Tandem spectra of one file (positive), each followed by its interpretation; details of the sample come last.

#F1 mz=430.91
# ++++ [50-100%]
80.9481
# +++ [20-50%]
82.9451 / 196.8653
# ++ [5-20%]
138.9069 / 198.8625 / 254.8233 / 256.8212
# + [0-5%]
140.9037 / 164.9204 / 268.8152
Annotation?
Reads as inorganic or metal-containing ion. Confidence 0.80. Eluted at 0.6 min.

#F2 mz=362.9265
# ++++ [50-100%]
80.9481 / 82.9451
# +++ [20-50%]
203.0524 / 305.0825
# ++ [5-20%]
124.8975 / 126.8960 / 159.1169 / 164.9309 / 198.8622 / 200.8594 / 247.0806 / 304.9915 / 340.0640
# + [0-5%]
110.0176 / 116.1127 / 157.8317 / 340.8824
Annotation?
Reads as inorganic or metal-containing ion. Confidence 0.80. Eluted at 0.6 min.

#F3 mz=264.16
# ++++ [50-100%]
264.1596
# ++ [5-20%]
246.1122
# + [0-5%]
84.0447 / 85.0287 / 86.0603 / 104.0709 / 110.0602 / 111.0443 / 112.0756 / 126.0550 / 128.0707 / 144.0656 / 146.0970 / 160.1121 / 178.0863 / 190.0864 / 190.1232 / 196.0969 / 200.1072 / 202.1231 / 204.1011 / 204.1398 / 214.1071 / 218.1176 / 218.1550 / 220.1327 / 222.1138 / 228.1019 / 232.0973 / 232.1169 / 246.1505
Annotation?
Fragments with one fitting formula: 160.1121 C11H14N+, 146.0970 C10H12N+, 144.0656 C6H10NO3+, 128.0707 C6H10NO2+, 126.0550 C6H8NO2+, 112.0756 C6H10NO+, 111.0443 C6H7O2+, 110.0602 C6H8NO+, 104.0709 C4H10NO2+, 86.0603 C4H8NO+, 85.0287 C4H5O2+, 84.0447 C4H6NO+. No formula scored well. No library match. Eluted at 0.7 min.

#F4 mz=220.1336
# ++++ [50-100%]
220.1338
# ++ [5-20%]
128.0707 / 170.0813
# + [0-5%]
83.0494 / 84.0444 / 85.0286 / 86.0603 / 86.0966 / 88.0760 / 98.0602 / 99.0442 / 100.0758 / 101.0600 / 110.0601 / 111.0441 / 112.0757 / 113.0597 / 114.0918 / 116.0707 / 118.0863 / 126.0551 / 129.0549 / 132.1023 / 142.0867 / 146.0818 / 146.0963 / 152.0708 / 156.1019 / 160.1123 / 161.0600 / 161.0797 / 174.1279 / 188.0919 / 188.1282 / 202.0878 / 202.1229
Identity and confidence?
Fragments with one fitting formula: 174.1279 C12H16N+, 160.1123 C11H14N+, 152.0708 C8H10NO2+, 146.0963 C10H12N+, 142.0867 C7H12NO2+, 128.0707 C6H10NO2+, 126.0551 C6H8NO2+, 116.0707 C5H10NO2+, 114.0918 C6H12NO+, 113.0597 C6H9O2+, 112.0757 C6H10NO+, 111.0441 C6H7O2+, 110.0601 C6H8NO+, 101.0600 C5H9O2+, 100.0758 C5H10NO+, 99.0442 C5H7O2+, 98.0602 C5H8NO+, 88.0760 C4H10NO+, 86.0966 C5H12N+, 86.0603 C4H8NO+, 85.0286 C4H5O2+, 84.0444 C4H6NO+, 83.0494 C5H7O+. No formula scored well. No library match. Eluted at 0.7 min.

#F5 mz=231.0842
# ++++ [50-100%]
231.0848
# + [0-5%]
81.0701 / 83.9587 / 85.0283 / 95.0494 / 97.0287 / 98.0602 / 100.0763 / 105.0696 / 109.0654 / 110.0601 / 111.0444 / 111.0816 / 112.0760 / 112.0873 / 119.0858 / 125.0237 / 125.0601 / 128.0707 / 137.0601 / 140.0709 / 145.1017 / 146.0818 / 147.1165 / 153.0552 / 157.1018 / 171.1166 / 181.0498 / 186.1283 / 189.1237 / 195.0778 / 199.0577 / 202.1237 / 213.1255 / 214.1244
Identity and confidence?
Fragments with one fitting formula: 140.0709 C7H10NO2+, 128.0707 C6H10NO2+, 119.0858 C9H11+, 112.0873 C5H10N3+, 112.0760 C6H10NO+, 110.0601 C6H8NO+, 105.0696 C8H9+, 100.0763 C5H10NO+, 98.0602 C5H8NO+, 95.0494 C6H7O+, 81.0701 C6H9+. No formula scored well. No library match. Eluted at 0.7 min.

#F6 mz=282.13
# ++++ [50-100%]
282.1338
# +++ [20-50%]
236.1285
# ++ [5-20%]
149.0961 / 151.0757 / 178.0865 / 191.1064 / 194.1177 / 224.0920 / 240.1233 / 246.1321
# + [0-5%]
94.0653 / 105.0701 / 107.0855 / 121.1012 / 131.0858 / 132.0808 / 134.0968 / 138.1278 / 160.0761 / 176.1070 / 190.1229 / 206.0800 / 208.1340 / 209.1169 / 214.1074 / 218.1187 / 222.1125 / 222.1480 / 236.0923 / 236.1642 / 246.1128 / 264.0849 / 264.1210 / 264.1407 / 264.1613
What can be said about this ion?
Fragments with one fitting formula: 132.0808 C9H10N+, 131.0858 C10H11+, 107.0855 C8H11+, 105.0701 C8H9+. No formula scored well. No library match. Eluted at 0.7 min.

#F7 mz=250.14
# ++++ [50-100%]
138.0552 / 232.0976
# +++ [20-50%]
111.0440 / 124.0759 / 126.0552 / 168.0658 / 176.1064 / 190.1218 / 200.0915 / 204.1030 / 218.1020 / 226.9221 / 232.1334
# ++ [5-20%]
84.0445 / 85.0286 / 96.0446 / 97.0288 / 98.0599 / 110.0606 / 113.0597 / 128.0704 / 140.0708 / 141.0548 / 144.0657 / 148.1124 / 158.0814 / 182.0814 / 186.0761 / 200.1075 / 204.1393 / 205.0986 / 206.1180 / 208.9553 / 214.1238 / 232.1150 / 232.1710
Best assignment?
Fragments with one fitting formula: 158.0814 C7H12NO3+, 144.0657 C6H10NO3+, 141.0548 C7H9O3+, 140.0708 C7H10NO2+, 128.0704 C6H10NO2+, 126.0552 C6H8NO2+, 124.0759 C7H10NO+, 113.0597 C6H9O2+, 111.0440 C6H7O2+, 110.0606 C6H8NO+, 98.0599 C5H8NO+, 97.0288 C5H5O2+, 96.0446 C5H6NO+, 85.0286 C4H5O2+, 84.0445 C4H6NO+. No formula scored well. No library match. Eluted at 0.7 min.

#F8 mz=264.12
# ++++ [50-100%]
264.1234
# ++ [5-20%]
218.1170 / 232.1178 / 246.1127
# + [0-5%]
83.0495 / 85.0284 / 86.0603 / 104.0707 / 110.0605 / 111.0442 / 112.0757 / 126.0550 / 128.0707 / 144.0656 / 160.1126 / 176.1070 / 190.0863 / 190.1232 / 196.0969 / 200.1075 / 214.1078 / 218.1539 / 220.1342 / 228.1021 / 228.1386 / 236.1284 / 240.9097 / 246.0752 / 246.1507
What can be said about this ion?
Fragments with one fitting formula: 144.0656 C6H10NO3+, 128.0707 C6H10NO2+, 126.0550 C6H8NO2+, 112.0757 C6H10NO+, 111.0442 C6H7O2+, 110.0605 C6H8NO+, 104.0707 C4H10NO2+, 86.0603 C4H8NO+, 85.0284 C4H5O2+, 83.0495 C5H7O+. No formula scored well. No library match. Eluted at 0.7 min.

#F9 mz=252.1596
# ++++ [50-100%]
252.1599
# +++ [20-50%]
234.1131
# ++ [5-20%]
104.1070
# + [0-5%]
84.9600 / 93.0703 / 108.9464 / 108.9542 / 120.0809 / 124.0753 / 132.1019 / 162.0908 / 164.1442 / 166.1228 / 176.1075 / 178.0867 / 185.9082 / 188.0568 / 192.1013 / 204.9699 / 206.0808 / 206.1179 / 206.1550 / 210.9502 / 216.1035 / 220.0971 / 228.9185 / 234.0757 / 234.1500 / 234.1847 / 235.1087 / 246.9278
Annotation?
Fragments with one fitting formula: 132.1019 C6H14NO2+, 104.1070 C5H14NO+. No formula scored well. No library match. Eluted at 0.7 min.

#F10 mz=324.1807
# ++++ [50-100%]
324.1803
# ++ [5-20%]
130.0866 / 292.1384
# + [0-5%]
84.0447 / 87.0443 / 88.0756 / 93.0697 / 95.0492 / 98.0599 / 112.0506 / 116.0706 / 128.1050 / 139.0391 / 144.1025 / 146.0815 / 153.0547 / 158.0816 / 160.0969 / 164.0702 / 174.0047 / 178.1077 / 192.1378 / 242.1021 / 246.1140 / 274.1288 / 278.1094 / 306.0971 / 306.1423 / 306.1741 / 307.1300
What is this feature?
Fragments with one fitting formula: 160.0969 C7H14NO3+, 158.0816 C7H12NO3+, 146.0815 C6H12NO3+, 130.0866 C6H12NO2+, 116.0706 C5H10NO2+, 112.0506 C4H6N3O+, 98.0599 C5H8NO+, 88.0756 C4H10NO+, 87.0443 C4H7O2+, 84.0447 C4H6NO+. No formula scored well. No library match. Eluted at 0.7 min.

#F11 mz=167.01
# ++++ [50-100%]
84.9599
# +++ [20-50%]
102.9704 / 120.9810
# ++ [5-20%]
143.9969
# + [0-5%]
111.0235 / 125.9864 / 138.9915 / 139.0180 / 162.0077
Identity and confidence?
Reads as calcium adduct ion (CaC3H8N2O2Na+). Confidence 0.86. Eluted at 0.7 min.

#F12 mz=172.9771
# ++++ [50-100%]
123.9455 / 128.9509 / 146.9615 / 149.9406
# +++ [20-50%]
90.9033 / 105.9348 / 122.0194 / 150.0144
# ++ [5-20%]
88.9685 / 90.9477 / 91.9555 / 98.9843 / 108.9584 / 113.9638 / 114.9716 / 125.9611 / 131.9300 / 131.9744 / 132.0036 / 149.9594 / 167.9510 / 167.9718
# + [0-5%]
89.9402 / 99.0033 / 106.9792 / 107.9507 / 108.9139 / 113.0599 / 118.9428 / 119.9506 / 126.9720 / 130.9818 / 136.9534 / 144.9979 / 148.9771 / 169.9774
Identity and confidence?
Reads as inorganic or metal-containing ion. Confidence 0.80. Eluted at 0.8 min.

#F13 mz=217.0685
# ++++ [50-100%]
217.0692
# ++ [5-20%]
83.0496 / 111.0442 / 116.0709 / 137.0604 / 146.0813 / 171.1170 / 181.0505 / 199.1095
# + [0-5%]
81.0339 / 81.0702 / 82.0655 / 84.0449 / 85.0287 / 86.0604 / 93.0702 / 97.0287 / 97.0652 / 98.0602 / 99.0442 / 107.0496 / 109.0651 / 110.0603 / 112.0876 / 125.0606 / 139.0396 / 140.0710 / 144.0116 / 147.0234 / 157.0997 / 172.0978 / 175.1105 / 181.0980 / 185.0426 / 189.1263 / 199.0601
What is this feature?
Fragments with one fitting formula: 140.0710 C7H10NO2+, 110.0603 C6H8NO+, 107.0496 C7H7O+, 98.0602 C5H8NO+, 93.0702 C7H9+, 86.0604 C4H8NO+, 84.0449 C4H6NO+, 82.0655 C5H8N+, 81.0339 C5H5O+. No formula scored well. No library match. Eluted at 0.9 min.

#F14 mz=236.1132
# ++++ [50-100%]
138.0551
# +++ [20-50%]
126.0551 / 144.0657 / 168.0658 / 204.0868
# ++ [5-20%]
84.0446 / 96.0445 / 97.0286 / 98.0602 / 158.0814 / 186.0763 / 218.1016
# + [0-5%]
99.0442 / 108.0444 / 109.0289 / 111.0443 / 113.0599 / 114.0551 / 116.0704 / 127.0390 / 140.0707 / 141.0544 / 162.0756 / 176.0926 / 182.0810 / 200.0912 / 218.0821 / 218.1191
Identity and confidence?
Fragments with one fitting formula: 158.0814 C7H12NO3+, 144.0657 C6H10NO3+, 98.0602 C5H8NO+, 84.0446 C4H6NO+. No formula scored well. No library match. Eluted at 0.9 min.

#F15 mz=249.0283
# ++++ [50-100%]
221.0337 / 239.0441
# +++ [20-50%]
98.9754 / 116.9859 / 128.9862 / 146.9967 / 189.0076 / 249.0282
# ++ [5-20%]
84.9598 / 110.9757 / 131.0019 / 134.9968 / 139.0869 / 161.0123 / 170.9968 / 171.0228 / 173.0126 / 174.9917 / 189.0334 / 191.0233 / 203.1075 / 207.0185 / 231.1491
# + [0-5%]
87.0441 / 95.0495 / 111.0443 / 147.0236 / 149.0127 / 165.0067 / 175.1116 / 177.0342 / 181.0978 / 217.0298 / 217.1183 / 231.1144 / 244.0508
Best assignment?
Reads as calcium adduct ion (CaC7H13O7+). Confidence 0.84. Eluted at 0.9 min.

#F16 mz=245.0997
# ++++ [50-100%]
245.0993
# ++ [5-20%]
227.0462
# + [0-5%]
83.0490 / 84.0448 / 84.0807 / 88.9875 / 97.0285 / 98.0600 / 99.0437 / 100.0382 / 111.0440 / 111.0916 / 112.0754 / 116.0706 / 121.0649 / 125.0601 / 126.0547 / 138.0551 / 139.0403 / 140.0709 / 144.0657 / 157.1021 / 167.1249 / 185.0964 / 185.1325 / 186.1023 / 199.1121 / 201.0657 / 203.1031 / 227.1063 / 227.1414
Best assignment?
Fragments with one fitting formula: 140.0709 C7H10NO2+, 138.0551 C7H8NO2+, 126.0547 C6H8NO2+, 121.0649 C8H9O+, 116.0706 C5H10NO2+, 112.0754 C6H10NO+, 111.0916 C6H11N2+, 98.0600 C5H8NO+, 84.0807 C5H10N+, 84.0448 C4H6NO+, 83.0490 C5H7O+. No formula scored well. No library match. Eluted at 0.9 min.

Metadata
Source given for the study: environmental samples
Instrument: Q Exactive
Latitude and longitude as deposited: 34.85 N, 121.48 W
Material: seawater dissolved organic matter
Method: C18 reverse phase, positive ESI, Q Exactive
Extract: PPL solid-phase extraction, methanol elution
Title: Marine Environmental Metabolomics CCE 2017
